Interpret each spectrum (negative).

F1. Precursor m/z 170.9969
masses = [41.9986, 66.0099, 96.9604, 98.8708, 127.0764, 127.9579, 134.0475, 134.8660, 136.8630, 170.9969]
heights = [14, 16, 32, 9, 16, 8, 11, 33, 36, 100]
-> The ion is C3H7O6S-. This ion alone may not settle the call. The spectrum may be mixed. Retention time: 92 s. Collision energy 30.

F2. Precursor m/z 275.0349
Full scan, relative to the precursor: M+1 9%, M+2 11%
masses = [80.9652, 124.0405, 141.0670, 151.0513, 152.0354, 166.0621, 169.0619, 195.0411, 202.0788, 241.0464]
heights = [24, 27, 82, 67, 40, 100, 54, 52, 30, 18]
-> Precursor loses H2S to 241.0464. By mass alone: 169.0619 C7H9N2O3-, 141.0670 C6H9N2O2-, 124.0405 C6H6NO2-. Formula: undetermined. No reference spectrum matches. Retention time: 93 s. Collision energy 30.

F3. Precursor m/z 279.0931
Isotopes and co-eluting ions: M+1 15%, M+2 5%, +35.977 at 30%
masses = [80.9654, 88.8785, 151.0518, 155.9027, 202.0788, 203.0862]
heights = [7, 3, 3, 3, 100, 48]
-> Candidate ion formulas, none certain: C20H11N2- (score 0.26, explains 68%). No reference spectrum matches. Retention time: 93 s. Collision energy 30.

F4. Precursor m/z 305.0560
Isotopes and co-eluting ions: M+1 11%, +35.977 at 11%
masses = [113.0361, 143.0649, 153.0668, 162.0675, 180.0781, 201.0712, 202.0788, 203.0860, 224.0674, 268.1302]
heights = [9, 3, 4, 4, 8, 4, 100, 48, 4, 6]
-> By mass alone: 113.0361 C4H5N2O2-. Candidate ion formulas, none certain: C17H12ClF2O- (score 0.19, explains 47%). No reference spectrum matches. Retention time: 93 s. Collision energy 30.

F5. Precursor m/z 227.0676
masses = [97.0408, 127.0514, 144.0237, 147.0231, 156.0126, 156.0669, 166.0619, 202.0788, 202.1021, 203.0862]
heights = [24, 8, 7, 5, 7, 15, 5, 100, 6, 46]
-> By mass alone: 156.0669 C7H10NO3-, 127.0514 C5H7N2O2-, 97.0408 C4H5N2O-. Formula: undetermined. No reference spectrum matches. The spectrum may be mixed. Retention time: 93 s. Collision energy 30.

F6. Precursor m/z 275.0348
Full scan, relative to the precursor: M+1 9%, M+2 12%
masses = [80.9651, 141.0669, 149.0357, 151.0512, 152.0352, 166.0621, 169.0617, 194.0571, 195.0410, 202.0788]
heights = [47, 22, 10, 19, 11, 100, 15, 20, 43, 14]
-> By mass alone: 169.0617 C7H9N2O3-, 141.0669 C6H9N2O2-. Formula: undetermined. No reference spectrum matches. Retention time: 93 s. Collision energy 30.

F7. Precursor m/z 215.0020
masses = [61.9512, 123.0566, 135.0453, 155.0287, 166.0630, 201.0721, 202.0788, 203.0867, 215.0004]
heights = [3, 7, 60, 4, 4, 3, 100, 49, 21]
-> Precursor loses SO3 to 135.0453. Formula: undetermined. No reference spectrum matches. The spectrum may be mixed. Retention time: 93 s. Collision energy 30.

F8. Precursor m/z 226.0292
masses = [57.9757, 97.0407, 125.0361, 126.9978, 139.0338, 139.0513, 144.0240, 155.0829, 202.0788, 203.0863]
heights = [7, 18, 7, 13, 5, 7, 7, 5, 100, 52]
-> By mass alone: 139.0513 C6H7N2O2-, 97.0407 C4H5N2O-. Formula: undetermined. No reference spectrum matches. The spectrum may be mixed. Retention time: 93 s. Collision energy 30.

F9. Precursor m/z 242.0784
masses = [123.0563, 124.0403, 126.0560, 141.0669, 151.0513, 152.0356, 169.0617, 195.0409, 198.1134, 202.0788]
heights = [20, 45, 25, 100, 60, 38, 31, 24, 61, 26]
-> Ion formula probably C9H12N3O5-. The spectrum may be mixed. Retention time: 94 s. Collision energy 30.
Assigned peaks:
  195.0409: C8H7N2O4- (loss of CH5NO)
  169.0617: C7H9N2O3- (loss of C2H3NO2)
  152.0356: C7H6NO3- (loss of C2H6N2O2)
  151.0513: C7H7N2O2- (loss of C2H5NO3)
  141.0669: C6H9N2O2- (loss of C3H3NO3)
  126.0560: C6H8NO2- (loss of C3H4N2O3)
  124.0403: C6H6NO2- (loss of C3H6N2O3)
  123.0563: C6H7N2O- (loss of C3H5NO4)

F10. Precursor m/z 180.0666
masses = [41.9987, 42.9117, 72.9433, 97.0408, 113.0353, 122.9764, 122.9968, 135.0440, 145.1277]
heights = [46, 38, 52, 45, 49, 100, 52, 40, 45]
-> Ion formula probably C9H10NO3-. The spectrum may be mixed. Retention time: 94 s. Collision energy 30.

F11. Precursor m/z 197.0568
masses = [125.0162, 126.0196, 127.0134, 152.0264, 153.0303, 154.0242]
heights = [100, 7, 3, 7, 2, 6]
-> Ion formula probably C8H9N2O4-. This ion alone may not settle the call. Some main peaks are unassigned, so the spectrum may be mixed. The spectrum may be mixed. Retention time: 94 s. Collision energy 30.

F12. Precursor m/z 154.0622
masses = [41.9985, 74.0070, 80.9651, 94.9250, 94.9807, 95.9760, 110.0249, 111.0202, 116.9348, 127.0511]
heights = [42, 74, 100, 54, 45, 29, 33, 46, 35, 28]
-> The ion is C6H8N3O2-. The spectrum may be mixed. Retention time: 94 s. Collision energy 30.

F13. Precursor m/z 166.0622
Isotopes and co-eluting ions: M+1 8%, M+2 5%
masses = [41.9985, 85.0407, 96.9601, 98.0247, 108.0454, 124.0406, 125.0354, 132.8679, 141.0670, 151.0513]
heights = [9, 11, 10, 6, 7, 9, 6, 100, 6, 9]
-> The ion is C7H8N3O2-. A better scan would help confirm this. Some main peaks are unassigned, so the spectrum may be mixed. Retention time: 95 s. Collision energy 30.

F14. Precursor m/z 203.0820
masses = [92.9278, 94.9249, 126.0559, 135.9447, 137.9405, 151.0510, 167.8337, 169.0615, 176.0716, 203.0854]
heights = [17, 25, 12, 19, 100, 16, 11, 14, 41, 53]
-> Ion formula probably C11H11N2O2-. A better scan would help confirm this. The spectrum may be mixed. Retention time: 95 s. Collision energy 30.

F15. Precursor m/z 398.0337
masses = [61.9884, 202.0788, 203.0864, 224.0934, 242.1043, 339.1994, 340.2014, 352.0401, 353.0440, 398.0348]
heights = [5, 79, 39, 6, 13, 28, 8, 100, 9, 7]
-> Candidate ion formulas, none certain: C19H12NO7S- (score 0.18, explains 57%). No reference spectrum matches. The spectrum may be mixed. Retention time: 95 s. Collision energy 30.

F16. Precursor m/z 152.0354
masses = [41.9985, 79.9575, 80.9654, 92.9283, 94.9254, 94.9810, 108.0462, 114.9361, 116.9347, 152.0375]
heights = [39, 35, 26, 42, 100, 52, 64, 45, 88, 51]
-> Ion C7H6NO3-, likely [M-H]- of C7H7NO3; structure open. Some main peaks are unassigned, so the spectrum may be mixed. The spectrum may be mixed. Retention time: 95 s. Collision energy 30.

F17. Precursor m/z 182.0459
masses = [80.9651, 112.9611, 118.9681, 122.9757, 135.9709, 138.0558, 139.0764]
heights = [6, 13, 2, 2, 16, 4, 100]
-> Ion formula probably C8H8NO4-. Some main peaks are unassigned, so the spectrum may be mixed. The spectrum may be mixed. Retention time: 95 s. Collision energy 30.

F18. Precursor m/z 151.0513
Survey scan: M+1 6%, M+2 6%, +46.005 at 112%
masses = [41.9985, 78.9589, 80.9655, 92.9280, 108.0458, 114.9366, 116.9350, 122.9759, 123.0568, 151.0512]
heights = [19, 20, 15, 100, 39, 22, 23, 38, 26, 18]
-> Ion C7H7N2O2-, likely [M-H]- of C7H8N2O2; structure open. Some main peaks are unassigned, so the spectrum may be mixed. Retention time: 95 s. Collision energy 30.

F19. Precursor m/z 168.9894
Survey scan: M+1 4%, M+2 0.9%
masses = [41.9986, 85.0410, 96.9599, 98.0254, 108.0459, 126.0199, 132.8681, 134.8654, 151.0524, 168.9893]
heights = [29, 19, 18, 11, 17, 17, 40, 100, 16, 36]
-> Formula: undetermined. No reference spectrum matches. Retention time: 96 s. Collision energy 30.

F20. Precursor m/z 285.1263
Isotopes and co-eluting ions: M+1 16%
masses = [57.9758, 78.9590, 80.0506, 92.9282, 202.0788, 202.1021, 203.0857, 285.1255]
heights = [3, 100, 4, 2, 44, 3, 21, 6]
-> Ion formula probably C14H22O4P-. Retention time: 96 s. Collision energy 30.
Ranked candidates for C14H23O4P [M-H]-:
  (2,4-ditert-butylphenyl) dihydrogen phosphate, CC(C)(C)c1ccc(OP(=O)(O)O)c(C(C)(C)C)c1 0.15
  (4-octylphenyl) dihydrogen phosphate, CCCCCCCCc1ccc(OP(=O)(O)O)cc1 0.04
  other 0.81
Assigned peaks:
  285.1255: C14H22O4P- (precursor)
  78.9590: O3P-

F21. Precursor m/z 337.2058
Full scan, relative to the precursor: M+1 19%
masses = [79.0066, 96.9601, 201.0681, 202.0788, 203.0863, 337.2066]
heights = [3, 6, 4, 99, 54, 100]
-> Reads as calcium adduct ion (CaC18H33O3-). Retention time: 96 s. Collision energy 30.

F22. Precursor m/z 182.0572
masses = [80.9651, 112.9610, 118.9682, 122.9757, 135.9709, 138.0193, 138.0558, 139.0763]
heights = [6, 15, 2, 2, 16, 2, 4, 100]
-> Ion formula probably C7H8N3O3-. This ion alone may not settle the call. Some main peaks are unassigned, so the spectrum may be mixed. The spectrum may be mixed. Retention time: 96 s. Collision energy 30.

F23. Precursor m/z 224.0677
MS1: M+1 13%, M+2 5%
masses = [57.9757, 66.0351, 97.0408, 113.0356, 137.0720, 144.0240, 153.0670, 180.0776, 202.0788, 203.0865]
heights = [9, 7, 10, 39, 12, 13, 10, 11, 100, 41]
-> Ion formula probably C9H10N3O4-. Some main peaks are unassigned, so the spectrum may be mixed. Retention time: 96 s. Collision energy 30.

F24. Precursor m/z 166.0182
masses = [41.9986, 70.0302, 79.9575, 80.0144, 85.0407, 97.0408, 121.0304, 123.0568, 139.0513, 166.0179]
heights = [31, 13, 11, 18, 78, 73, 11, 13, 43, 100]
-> Ion formula probably C4H8NO4S-. The spectrum may be mixed. Retention time: 96 s. Collision energy 30.

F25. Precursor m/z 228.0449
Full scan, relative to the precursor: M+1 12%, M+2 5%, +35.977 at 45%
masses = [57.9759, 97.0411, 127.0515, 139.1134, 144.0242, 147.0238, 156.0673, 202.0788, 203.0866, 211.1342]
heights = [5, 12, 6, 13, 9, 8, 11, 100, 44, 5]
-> By mass alone: 127.0515 C5H7N2O2-, 97.0411 C4H5N2O-. Formula: undetermined. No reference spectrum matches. Retention time: 97 s. Collision energy 30.

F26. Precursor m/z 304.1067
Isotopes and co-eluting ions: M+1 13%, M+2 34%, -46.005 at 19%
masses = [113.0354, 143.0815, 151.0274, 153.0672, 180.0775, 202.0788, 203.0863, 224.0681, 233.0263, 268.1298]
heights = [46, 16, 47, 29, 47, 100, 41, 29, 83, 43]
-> Precursor loses HCl to 268.1298. By mass alone: 153.0672 C7H9N2O2-, 113.0354 C4H5N2O2-. Formula: undetermined. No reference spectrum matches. Retention time: 97 s. Collision energy 30.

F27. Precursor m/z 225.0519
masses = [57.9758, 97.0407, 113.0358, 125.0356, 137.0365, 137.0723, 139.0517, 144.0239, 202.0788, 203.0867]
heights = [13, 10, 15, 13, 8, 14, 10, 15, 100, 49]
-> By mass alone: 139.0517 C6H7N2O2-, 137.0723 C7H9N2O-, 125.0356 C5H5N2O2-, 113.0358 C4H5N2O2-, 97.0407 C4H5N2O-. Formula: undetermined. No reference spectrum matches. The spectrum may be mixed. Retention time: 97 s. Collision energy 30.

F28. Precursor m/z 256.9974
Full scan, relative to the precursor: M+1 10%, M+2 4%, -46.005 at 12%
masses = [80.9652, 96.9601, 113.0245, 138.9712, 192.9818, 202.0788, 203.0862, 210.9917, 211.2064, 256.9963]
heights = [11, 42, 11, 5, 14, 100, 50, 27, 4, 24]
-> The ion is C6H9O9S-. Some main peaks are unassigned, so the spectrum may be mixed. Retention time: 97 s. Collision energy 30.

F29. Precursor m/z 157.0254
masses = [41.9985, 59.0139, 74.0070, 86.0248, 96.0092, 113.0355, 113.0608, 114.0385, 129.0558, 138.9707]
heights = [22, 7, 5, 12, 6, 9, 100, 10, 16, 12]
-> By mass alone: 113.0355 C4H5N2O2-, 96.0092 C4H2NO2-, 86.0248 C3H4NO2-, 59.0139 C2H3O2-. Formula: undetermined. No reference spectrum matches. The spectrum may be mixed. Retention time: 97 s. Collision energy 30.

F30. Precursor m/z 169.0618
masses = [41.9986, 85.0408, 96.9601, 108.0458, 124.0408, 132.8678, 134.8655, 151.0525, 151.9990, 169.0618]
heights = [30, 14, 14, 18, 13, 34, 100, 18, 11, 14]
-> Ion formula probably C7H9N2O3-. Some main peaks are unassigned, so the spectrum may be mixed. The spectrum may be mixed. Retention time: 98 s. Collision energy 30.

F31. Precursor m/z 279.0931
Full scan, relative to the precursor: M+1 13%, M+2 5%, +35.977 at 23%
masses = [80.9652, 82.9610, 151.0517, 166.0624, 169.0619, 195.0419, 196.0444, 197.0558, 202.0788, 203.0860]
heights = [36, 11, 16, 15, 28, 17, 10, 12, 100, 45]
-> Formula: undetermined. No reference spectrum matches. Retention time: 98 s. Collision energy 30.

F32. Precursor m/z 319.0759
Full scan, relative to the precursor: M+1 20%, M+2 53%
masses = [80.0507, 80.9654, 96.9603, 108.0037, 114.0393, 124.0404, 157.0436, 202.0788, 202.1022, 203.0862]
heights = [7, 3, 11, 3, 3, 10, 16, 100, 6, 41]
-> By mass alone: 124.0404 C6H6NO2-, 80.0507 C5H6N-. Candidate ion formulas, none certain: C18H12ClN4- (score 0.30, explains 51%). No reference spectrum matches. Retention time: 98 s. Collision energy 30.

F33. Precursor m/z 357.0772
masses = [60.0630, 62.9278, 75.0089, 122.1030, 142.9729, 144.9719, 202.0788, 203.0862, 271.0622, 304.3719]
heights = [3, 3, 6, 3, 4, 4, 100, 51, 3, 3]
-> By mass alone: 75.0089 C2H3O3-. Candidate ion formulas, none certain: C22H13O5- (score 0.88, explains 61%). If right, neutral C22H14O5, [M-H]-. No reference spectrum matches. Retention time: 98 s. Collision energy 30.

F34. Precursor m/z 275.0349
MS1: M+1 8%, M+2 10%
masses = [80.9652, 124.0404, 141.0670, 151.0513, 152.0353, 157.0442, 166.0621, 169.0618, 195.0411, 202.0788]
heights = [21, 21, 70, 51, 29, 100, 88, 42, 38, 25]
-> By mass alone: 169.0618 C7H9N2O3-, 141.0670 C6H9N2O2-, 124.0404 C6H6NO2-. Formula: undetermined. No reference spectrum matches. Retention time: 98 s. Collision energy 30.

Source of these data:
Mass spectrometer: Thermo Orbitrap Exploris 120
This injection: run type: pooled QC; material: Tumor cells; chromatography: HILIC; ACQUITY UPLC BEH Amide (150 x 2.1 mm, 1.7 μm)
Study: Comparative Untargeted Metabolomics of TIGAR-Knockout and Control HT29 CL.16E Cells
